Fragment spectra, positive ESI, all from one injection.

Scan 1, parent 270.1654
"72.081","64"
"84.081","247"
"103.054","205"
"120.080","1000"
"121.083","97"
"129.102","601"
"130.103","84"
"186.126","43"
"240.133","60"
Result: Fragments with one fitting formula: 84.081 C5H10N+, 72.081 C4H10N+. Possible markers: 84.081 (lysine or pipecolate immonium). Elutes at 2.1 min.

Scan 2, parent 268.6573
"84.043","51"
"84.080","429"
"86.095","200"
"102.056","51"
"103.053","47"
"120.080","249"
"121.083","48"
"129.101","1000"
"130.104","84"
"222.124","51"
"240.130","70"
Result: Not annotated. Elutes at 2.4 min.

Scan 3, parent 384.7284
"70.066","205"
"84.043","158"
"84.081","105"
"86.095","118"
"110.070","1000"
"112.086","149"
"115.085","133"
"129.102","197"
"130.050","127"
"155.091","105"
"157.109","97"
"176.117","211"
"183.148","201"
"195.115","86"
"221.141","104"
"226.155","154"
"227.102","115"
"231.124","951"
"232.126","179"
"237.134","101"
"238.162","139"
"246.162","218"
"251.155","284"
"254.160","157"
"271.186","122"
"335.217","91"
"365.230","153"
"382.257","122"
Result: Fragments with one fitting formula: 115.085 C5H11N2O+, 112.086 C5H10N3+, 110.070 C5H8N3+, 86.095 C5H12N+, 84.081 C5H10N+, 84.043 C4H6NO+. Possible markers: 110.070 (histidine immonium), 84.043 (glutamate or glutamine fragment). Elutes at 2.5 min.

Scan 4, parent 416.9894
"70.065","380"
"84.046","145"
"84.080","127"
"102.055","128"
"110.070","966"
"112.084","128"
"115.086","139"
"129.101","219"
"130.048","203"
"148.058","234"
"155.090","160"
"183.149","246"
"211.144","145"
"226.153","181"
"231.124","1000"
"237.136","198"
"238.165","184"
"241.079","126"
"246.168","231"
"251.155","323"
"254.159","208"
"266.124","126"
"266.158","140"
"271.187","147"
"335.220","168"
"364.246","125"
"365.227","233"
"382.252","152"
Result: Fragments with one fitting formula: 115.086 C5H11N2O+, 110.070 C5H8N3+, 84.080 C5H10N+, 70.065 C4H8N+. Possible markers: 110.070 (histidine immonium), 70.065 (proline immonium). Elutes at 2.7 min.

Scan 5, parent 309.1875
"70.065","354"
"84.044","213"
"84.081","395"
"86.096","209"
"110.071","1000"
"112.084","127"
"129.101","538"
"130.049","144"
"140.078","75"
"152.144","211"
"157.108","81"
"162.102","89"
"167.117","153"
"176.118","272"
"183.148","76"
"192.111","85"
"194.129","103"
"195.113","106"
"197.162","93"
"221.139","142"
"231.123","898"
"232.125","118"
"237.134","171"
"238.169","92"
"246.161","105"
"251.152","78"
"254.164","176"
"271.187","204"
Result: Fragments with one fitting formula: 130.049 C5H8NO3+, 86.096 C5H12N+, 84.081 C5H10N+, 84.044 C4H6NO+, 70.065 C4H8N+. Possible markers: 86.096 (leucine or isoleucine immonium), 84.081 (lysine or pipecolate immonium), 84.044 (glutamate or glutamine fragment). Elutes at 2.7 min.

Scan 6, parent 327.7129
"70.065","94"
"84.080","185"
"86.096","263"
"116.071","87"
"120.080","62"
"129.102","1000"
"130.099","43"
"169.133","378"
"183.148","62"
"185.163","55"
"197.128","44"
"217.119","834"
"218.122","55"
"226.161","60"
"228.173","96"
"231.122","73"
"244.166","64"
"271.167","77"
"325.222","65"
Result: Fragments with one fitting formula: 120.080 C8H10N+, 86.096 C5H12N+, 84.080 C5H10N+, 70.065 C4H8N+. Possible markers: 86.096 (leucine or isoleucine immonium), 84.080 (lysine or pipecolate immonium). Elutes at 2.7 min.

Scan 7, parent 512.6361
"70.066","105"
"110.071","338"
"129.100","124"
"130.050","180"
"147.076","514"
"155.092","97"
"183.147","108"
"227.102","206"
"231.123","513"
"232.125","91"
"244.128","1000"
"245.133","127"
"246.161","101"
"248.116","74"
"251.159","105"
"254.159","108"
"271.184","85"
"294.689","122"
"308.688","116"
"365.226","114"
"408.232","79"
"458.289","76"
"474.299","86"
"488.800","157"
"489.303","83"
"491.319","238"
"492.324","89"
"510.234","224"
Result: Fragments with one fitting formula: 147.076 C5H11N2O3+. Elutes at 2.7 min.

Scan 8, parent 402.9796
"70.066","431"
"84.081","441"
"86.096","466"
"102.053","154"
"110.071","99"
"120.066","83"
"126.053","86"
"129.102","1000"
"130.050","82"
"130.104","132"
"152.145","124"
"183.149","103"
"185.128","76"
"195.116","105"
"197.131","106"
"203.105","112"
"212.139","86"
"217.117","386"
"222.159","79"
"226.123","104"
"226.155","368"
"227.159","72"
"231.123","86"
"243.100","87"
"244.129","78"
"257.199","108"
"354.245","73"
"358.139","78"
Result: Fragments with one fitting formula: 110.071 C5H8N3+, 86.096 C5H12N+, 84.081 C5H10N+. Possible markers: 86.096 (leucine or isoleucine immonium), 84.081 (lysine or pipecolate immonium). Elutes at 2.8 min.

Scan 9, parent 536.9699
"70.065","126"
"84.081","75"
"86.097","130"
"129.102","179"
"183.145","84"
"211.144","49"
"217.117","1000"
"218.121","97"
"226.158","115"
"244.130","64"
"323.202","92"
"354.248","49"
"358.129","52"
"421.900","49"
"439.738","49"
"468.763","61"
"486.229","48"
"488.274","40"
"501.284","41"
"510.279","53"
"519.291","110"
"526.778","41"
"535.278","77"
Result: Fragments with one fitting formula: 86.097 C5H12N+, 70.065 C4H8N+. Elutes at 2.8 min.

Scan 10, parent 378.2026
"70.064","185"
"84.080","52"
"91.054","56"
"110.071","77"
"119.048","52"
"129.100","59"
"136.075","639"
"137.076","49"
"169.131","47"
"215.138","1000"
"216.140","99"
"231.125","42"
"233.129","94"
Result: [M+H]+ of C19H27N3O5; a weak lead is Tyr-Pro-Val, CC(C)C(NC(=O)C1CCCN1C(=O)C(N)Cc1ccc(O)cc1)C(=O)O or something close to it. Likely class: Carboxylic acids and derivatives. Elutes at 2.9 min.
Peak formulas, by exact mass: 215.138 = C10H19N2O3+ loss of C9H9NO2; 136.075 = C8H10NO+; 119.048 = C8H7O+; 110.071 = C5H8N3+; 91.054 = C7H7+; 84.080 = C5H10N+; 70.064 = C4H8N+
Possible structures for C19H27N3O5 [M+H]+ (probability): Tyr-Pro-Val, CC(C)C(NC(=O)C1CCCN1C(=O)C(N)Cc1ccc(O)cc1)C(=O)O 0.63; something else 0.37

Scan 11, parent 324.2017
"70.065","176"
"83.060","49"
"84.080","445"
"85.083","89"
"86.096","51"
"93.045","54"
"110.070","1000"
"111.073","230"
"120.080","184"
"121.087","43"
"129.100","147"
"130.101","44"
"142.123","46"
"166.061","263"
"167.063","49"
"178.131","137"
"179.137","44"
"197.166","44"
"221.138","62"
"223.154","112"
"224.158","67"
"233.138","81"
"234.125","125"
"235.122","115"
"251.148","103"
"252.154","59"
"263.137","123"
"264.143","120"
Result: Fragments with one fitting formula: 120.080 C8H10N+, 110.070 C5H8N3+, 93.045 C5H5N2+, 86.096 C5H12N+, 84.080 C5H10N+, 70.065 C4H8N+. Possible markers: 120.080 (phenylalanine immonium), 110.070 (histidine immonium), 84.080 (lysine or pipecolate immonium). Ranked ion formulas (unconfirmed): C15H26N5O3+ 0.15. Elutes at 2.9 min.

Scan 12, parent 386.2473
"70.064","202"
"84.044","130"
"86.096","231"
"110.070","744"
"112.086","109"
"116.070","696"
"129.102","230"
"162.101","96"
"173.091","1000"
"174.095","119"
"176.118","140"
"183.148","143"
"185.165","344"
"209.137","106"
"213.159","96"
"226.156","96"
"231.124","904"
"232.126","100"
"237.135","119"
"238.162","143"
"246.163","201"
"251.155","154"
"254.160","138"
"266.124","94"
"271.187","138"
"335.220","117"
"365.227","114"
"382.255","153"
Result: Fragments with one fitting formula: 173.091 C7H13N2O3+, 162.101 C9H12N3+, 116.070 C5H10NO2+, 110.070 C5H8N3+, 86.096 C5H12N+, 84.044 C4H6NO+, 70.064 C4H8N+. Possible markers: 110.070 (histidine immonium), 86.096 (leucine or isoleucine immonium), 70.064 (proline immonium). Elutes at 2.9 min.

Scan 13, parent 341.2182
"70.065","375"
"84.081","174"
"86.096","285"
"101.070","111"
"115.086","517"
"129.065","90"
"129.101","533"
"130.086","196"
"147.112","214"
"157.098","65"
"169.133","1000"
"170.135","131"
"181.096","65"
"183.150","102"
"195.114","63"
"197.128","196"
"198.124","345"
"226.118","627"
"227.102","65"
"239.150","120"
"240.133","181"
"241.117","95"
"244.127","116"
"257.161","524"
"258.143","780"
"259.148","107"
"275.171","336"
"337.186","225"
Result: C16H29N4O4+; most likely C16H28N4O4 as [M+H]+. No structure assigned. Elutes at 2.9 min.
Peak formulas, by exact mass: 258.143 = C11H20N3O4+ loss of C5H9N; 244.127 = C10H18N3O4+ loss of C6H11N; 241.117 = C11H17N2O4+ loss of C5H12N2; 240.133 = C11H18N3O3+ loss of C5H11NO; 239.150 = C13H21NO3+•; 227.102 = C10H15N2O4+ loss of C6H14N2; 226.118 = C10H16N3O3+ loss of C6H13NO; 197.128 = C10H17N2O2+ loss of C6H12N2O2; 181.096 = C9H13N2O2+ loss of C7H16N2O2; 169.133 = C9H17N2O+ loss of C7H12N2O3; 147.112 = C6H15N2O2+ loss of C10H14N2O2; 130.086 = C6H12NO2+; 129.065 = C5H9N2O2+; 115.086 = C5H11N2O+; 101.070 = C4H9N2O+; 86.096 = C5H12N+; 84.081 = C5H10N+; 70.065 = C4H8N+

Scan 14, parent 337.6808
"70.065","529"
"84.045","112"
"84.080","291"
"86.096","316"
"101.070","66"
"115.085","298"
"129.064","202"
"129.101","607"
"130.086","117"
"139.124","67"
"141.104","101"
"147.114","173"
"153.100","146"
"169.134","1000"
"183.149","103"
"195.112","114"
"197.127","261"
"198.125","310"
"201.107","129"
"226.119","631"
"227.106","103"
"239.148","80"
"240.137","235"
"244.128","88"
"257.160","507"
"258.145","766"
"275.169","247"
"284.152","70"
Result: Fragments with one fitting formula: 130.086 C6H12NO2+, 101.070 C4H9N2O+, 86.096 C5H12N+, 84.080 C5H10N+, 70.065 C4H8N+. Possible markers: 86.096 (leucine or isoleucine immonium), 84.080 (lysine or pipecolate immonium), 70.065 (proline immonium). Elutes at 2.9 min.

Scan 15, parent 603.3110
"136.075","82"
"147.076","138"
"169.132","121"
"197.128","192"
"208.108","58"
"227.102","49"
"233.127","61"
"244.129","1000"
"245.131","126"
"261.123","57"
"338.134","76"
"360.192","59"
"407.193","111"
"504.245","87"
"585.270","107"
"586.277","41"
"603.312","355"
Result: [M+H]+ of C29H42N6O8; probably CC(C)C(N)C(=O)N1CCCC1C(=O)NC(Cc1ccc(O)cc1)C(=O)N1CCCC1C(=O)NC(CCC(N)=O)C(=O)O or a near isomer. Likely class: Polypeptides. Elutes at 3.0 min.
Peak formulas, by exact mass: 603.312 = precursor; 407.193 = C24H27N2O4+ loss of C5H16N4O4; 233.127 = C13H17N2O2+; 227.102 = C11H11N6+; 208.108 = C10H14N3O2+; 197.128 = C10H17N2O2+; 169.132 = C9H17N2O+; 147.076 = C5H11N2O3+; 136.075 = C8H10NO+
Possible structures for C29H42N6O8 [M+H]+ (probability): CC(C)C(N)C(=O)N1CCCC1C(=O)NC(Cc1ccc(O)cc1)C(=O)N1CCCC1C(=O)NC(CCC(N)=O)C(=O)O 0.76; something else 0.24

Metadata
Source given for the study: food metagenome
MS platform: maXis
Preparation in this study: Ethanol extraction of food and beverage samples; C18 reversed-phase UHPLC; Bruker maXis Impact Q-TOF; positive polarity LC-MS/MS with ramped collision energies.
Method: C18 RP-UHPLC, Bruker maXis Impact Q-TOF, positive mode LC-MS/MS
Extract: ethanol
Material: food and beverage
Project: Global Foodomics dataset 3500
